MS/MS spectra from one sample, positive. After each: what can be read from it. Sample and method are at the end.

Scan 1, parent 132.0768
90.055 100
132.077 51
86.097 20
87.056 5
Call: [M+H]+ of C4H9N3O2, probably Creatine, CN(CC(=O)O)C(=N)N. Class: Carboxylic acids and derivatives. (p = 0.89). Elutes at 25 s.
Possible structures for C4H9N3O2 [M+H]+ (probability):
- 0.89 Creatine, CN(CC(=O)O)C(=N)N
- 0.11 other
Annotated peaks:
- m/z 87.056 C3H7N2O+ loss of CH3NO
- m/z 90.055 C3H8NO2+ loss of CH2N2
- m/z 132.077 precursor

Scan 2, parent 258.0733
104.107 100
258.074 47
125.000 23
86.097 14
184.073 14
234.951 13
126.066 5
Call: [M+K]+ of C9H17NO5, probably pantothenic acid, CC(C)(CO)C(O)C(=O)NCCC(=O)O. Another ion of the same compound would help confirm this. (p = 0.78). Elutes at 33 s.
Annotated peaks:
- m/z 86.097 C5H12N+
- m/z 104.107 C5H14NO+
- m/z 125.000 C4H6KO2+
- m/z 184.073 C7H15KNO2+ loss of C2H2O3
- m/z 258.074 precursor

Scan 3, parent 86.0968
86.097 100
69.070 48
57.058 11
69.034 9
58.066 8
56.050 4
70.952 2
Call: Likely formula C5H11N ([M+H]+, ion C5H12N+). (p = 0.80). Elutes at 28 s.
Possible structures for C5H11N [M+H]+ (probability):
- 0.15 pentan-2-imine, CCCC(C)=N
- 0.10 Piperidine, C1CCNCC1
- 0.75 other
Annotated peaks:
- m/z 56.050 C3H6N+ loss of C2H6
- m/z 58.066 C3H8N+ loss of C2H4
- m/z 69.070 C5H9+ loss of NH3
- m/z 86.097 precursor

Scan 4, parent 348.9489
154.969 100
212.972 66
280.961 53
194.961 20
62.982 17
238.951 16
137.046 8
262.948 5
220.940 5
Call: Likely inorganic or metal-containing ion. (p = 0.80). Elutes at 20 s.

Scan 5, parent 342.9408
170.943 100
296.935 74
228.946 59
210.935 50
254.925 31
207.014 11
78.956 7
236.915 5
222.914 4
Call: Likely inorganic or metal-containing ion. (p = 0.80). Elutes at 20 s.

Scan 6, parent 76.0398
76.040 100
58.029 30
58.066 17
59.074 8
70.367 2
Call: Tentative composition C2H6NO2+. (p = 0.83). Elutes at 28 s.
Possible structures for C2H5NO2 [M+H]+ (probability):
- 0.18 Glycine, NCC(=O)O
- 0.10 2-hydroxyacetamide, NC(=O)CO
- 0.05 2-aminooxiran-2-ol, NC1(O)CO1
- 0.04 3-aminooxiran-2-ol, NC1OC1O
- 0.04 Acetohydroxamic acid, CC(=O)NO
- 0.59 other
Annotated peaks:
- m/z 58.029 C2H4NO+ loss of H2O
- m/z 76.040 precursor

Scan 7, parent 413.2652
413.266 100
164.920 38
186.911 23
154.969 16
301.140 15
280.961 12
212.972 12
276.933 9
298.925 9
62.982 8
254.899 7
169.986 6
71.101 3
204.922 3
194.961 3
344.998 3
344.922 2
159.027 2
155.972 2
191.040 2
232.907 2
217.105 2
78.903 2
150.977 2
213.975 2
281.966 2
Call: Tentative composition C24H38NaO4+. This scan alone may not settle the call. Elutes at 21 s.

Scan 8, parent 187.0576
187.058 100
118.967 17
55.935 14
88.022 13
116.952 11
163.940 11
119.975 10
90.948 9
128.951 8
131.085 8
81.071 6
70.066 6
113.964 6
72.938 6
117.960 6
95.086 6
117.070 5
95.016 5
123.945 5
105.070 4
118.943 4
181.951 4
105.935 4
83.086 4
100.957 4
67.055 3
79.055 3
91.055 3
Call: Likely inorganic or metal-containing ion. This scan alone may not settle the call. (p = 0.78). Elutes at 31 s.

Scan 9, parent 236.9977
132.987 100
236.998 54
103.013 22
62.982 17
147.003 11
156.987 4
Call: Ranked ion formulas (unconfirmed): C7H10O5PS+, score 0.39; C8H10ClO4S+, score 0.11. Elutes at 28 s.

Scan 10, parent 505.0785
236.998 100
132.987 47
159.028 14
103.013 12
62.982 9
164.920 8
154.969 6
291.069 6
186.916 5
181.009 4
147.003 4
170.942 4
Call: Likely inorganic or metal-containing ion. (p = 0.80). Elutes at 23 s.

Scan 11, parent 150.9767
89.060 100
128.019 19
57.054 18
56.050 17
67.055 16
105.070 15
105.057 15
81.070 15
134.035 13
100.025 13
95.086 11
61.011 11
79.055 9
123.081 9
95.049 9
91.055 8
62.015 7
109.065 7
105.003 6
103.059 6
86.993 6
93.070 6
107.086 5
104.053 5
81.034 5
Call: No confident match or formula. Elutes at 22 s.

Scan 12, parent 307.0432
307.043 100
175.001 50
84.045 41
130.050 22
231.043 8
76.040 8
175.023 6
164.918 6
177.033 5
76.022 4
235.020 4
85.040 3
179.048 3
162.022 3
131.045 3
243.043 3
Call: Precursor loses C5H8O4 to 175.001. By mass alone: 130.050 C5H8NO3+, 85.040 C3H5N2O+, 84.045 C4H6NO+, 76.040 C2H6NO2+. Possible markers: 84.045 (glutamate or glutamine fragment). Ranked ion formulas (unconfirmed): C8H12N4O7P+, score 0.45. Elutes at 26 s.

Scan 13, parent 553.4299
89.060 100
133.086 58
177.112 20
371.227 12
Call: Likely formula C29H60O9 ([M+H]+, ion C29H61O9+). (p = 0.82). Elutes at 32 s.
Possible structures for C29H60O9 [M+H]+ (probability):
- 0.14 CCCCCCCCCCCC(C)OCCOCCOCCOCCOCCOCCOCCOCCO
- 0.11 CCCCCCCCCCCCCOCCOCCOCCOCCOCCOCCOCCOCCO
- 0.75 other
Annotated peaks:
- m/z 89.060 C4H9O2+
- m/z 371.227 C16H35O9+

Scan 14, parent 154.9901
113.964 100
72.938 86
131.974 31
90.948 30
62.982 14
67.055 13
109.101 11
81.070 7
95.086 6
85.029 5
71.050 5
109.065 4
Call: Likely inorganic or metal-containing ion. (p = 0.80). Elutes at 30 s.

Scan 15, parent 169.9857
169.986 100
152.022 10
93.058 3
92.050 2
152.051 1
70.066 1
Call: Unknown. Elutes at 21 s.

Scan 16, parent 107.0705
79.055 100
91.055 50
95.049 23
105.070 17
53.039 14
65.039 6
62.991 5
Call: Tentative composition C4H11O3+. This spectrum alone may not be enough to confirm it. Some main peaks are unassigned, so the spectrum may be mixed. Elutes at 31 s.

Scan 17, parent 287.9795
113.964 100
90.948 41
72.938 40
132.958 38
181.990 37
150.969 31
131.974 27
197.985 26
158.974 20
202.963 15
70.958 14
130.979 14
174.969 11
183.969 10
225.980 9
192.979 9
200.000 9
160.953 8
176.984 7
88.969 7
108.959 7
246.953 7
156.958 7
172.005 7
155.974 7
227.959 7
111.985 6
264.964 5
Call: Likely inorganic or metal-containing ion. (p = 0.80). Elutes at 28 s.

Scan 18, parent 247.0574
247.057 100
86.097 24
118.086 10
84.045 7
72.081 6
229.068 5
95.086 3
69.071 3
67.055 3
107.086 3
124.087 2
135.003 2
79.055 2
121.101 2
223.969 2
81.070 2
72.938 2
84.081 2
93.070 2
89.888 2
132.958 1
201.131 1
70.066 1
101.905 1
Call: By mass alone: 124.087 C6H10N3+, 118.086 C5H12NO2+, 107.086 C8H11+, 95.086 C7H11+, 93.070 C7H9+, 84.045 C4H6NO+, 81.070 C6H9+, 79.055 C6H7+, 69.071 C5H9+, 67.055 C5H7+. Possible markers: 84.045 (glutamate or glutamine fragment). Elutes at 28 s.

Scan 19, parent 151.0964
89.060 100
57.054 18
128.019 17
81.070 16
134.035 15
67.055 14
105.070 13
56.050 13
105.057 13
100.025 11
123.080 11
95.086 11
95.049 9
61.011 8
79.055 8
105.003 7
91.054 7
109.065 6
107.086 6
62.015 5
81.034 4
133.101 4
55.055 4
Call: Likely formula C6H14O4 ([M+H]+, ion C6H15O4+). Elutes at 23 s.

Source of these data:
Acquired on: q-exactive plus
Run type: pooled QC
Dataset: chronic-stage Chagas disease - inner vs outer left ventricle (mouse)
